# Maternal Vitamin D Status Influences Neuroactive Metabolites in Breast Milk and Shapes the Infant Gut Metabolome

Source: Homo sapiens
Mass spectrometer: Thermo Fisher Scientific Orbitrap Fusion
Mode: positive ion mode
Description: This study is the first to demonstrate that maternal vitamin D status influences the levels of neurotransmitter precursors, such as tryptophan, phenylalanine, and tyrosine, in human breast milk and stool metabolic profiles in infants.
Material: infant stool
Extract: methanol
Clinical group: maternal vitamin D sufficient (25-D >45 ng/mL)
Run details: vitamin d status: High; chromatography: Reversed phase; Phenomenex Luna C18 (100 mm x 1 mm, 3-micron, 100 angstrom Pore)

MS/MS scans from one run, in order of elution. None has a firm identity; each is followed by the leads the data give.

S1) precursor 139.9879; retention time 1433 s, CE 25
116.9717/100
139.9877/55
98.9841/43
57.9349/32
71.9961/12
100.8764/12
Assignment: Reads as inorganic or metal-containing ion. (p = 0.80)

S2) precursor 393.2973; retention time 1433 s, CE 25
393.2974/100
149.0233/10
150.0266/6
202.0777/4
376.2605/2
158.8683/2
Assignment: Best ion formula, uncertain: C22H42NaO4+.

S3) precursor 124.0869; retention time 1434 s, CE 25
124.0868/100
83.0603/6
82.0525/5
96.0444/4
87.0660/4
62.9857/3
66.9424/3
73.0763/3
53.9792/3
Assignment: The ion is C6H10N3+.

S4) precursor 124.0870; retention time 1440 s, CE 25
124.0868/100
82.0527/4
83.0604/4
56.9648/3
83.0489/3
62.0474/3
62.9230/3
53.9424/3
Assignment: The ion is C6H10N3+.

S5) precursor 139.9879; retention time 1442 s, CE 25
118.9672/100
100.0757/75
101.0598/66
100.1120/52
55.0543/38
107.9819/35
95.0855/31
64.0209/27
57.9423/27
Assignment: Reads as inorganic or metal-containing ion. This scan alone may not settle the call. (p = 0.78)

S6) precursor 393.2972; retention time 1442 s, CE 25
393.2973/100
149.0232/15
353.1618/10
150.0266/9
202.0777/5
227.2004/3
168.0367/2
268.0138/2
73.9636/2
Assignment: The ion is C22H42NaO4+.

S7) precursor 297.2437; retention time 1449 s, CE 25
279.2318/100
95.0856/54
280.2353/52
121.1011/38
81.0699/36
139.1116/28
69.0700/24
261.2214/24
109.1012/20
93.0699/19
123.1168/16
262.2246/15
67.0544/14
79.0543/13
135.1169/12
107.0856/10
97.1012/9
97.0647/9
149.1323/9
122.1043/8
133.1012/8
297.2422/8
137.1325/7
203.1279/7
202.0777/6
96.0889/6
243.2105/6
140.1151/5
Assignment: By mass alone: 149.1323 C11H17+, 139.1116 C9H15O+, 137.1325 C10H17+, 135.1169 C10H15+, 123.1168 C9H15+, 121.1011 C9H13+, 109.1012 C8H13+, 107.0856 C8H11+, 97.1012 C7H13+, 97.0647 C6H9O+, 95.0856 C7H11+, 93.0699 C7H9+, 81.0699 C6H9+, 79.0543 C6H7+, 69.0700 C5H9+, 67.0544 C5H7+.

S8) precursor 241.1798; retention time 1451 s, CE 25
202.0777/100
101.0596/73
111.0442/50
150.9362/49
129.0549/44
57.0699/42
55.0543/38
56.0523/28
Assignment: The ion is C14H25O3+. (p = 0.99).
Peaks:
55.0543: C4H7+ (loss of C10H18O3)
57.0699: C4H9+ (loss of C10H16O3)
101.0596: C5H9O2+ (loss of C9H16O)
111.0442: C6H7O2+ (loss of C8H18O)
129.0549: C6H9O3+ (loss of C8H16)

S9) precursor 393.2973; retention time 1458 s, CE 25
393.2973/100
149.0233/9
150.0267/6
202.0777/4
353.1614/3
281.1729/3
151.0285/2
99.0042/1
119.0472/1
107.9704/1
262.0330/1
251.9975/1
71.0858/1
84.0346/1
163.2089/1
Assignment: The ion is C22H42NaO4+. This scan alone may not settle the call.

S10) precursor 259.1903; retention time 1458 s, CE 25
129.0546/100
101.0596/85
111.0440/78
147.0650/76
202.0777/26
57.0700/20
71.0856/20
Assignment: [M+H]+ of C14H26O4; probably Mono(2-ethylhexyl) adipate, CCCCC(CC)COC(=O)CCCCC(=O)O or a near isomer. Likely class: Fatty Acyls. (p = 0.82).
Peaks:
57.0700: C4H9+
71.0856: C5H11+ (loss of C9H16O4)
101.0596: C5H9O2+ (loss of C9H18O2)
111.0440: C6H7O2+ (loss of C8H20O2)
129.0546: C6H9O3+ (loss of C8H18O)
147.0650: C6H11O4+ (loss of C8H16)
Candidates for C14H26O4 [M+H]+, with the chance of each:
Mono(2-ethylhexyl) adipate, CCCCC(CC)COC(=O)CCCCC(=O)O: 0.20
Diisobutyl adipate, CC(C)COC(=O)CCCCC(=O)OCC(C)C: 0.04
something else: 0.76

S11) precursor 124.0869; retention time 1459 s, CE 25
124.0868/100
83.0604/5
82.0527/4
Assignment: The ion is C6H10N3+. This scan alone may not settle the call. (p = 0.97).
Peaks:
83.0604: C4H7N2+ (loss of C2H3N)
124.0868: precursor

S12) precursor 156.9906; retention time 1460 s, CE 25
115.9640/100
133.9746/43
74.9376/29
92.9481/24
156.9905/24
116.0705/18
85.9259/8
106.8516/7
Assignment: Reads as inorganic or metal-containing ion. (p = 0.80)

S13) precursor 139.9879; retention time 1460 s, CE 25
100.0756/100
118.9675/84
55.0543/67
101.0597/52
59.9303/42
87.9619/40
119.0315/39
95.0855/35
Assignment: Reads as inorganic or metal-containing ion. This scan alone may not settle the call. (p = 0.78)

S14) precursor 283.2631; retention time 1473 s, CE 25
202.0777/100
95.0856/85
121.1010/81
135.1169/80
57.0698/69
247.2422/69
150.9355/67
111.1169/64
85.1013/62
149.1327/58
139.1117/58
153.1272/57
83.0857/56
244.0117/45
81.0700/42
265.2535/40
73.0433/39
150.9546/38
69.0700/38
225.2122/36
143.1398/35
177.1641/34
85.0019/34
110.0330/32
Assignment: The ion is C18H35O2+. Likely class: Fatty Acyls. (p = 1.00).
Peaks:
57.0698: C4H9+
69.0700: C5H9+
81.0700: C6H9+
83.0857: C6H11+
85.1013: C6H13+ (loss of C12H22O2)
95.0856: C7H11+ (loss of C11H24O2)
111.1169: C8H15+ (loss of C10H20O2)
121.1010: C9H13+ (loss of C9H22O2)
135.1169: C10H15+ (loss of C8H20O2)
139.1117: C9H15O+ (loss of C9H20O)
149.1327: C11H17+ (loss of C7H18O2)
153.1272: C10H17O+ (loss of C8H18O)
247.2422: C18H31+ (loss of 2 H2O)

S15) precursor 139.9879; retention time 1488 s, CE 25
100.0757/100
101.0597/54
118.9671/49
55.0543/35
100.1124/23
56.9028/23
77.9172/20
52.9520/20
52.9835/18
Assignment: Not annotated.

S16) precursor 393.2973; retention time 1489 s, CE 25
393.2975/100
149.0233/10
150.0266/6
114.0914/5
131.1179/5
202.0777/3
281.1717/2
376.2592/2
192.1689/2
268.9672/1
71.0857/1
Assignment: The ion is C22H42NaO4+.

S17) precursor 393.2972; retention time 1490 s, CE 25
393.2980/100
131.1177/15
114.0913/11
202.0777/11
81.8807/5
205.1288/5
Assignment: The ion is C22H42NaO4+. This scan alone may not settle the call.

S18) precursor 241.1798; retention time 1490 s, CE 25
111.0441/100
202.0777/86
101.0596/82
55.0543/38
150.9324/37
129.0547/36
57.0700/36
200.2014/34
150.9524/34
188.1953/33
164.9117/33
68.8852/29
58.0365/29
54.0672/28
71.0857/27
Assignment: The ion is C14H25O3+. This ion alone may not settle the call. Much of the strong signal is not assigned to this ion.

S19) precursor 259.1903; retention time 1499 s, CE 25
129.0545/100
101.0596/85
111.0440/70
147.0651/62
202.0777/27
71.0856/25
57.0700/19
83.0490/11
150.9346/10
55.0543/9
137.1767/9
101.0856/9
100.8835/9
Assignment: [M+H]+ of C14H26O4; probably Mono(2-ethylhexyl) adipate, CCCCC(CC)COC(=O)CCCCC(=O)O or a near isomer. Likely class: Fatty Acyls. (p = 0.82).
Peaks:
55.0543: C4H7+
57.0700: C4H9+
71.0856: C5H11+ (loss of C9H16O4)
83.0490: C5H7O+ (loss of C9H20O3)
101.0596: C5H9O2+ (loss of C9H18O2)
111.0440: C6H7O2+ (loss of C8H20O2)
129.0545: C6H9O3+ (loss of C8H18O)
147.0651: C6H11O4+ (loss of C8H16)
Candidates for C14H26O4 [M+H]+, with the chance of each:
Mono(2-ethylhexyl) adipate, CCCCC(CC)COC(=O)CCCCC(=O)O: 0.20
Diisobutyl adipate, CC(C)COC(=O)CCCCC(=O)OCC(C)C: 0.04
something else: 0.76
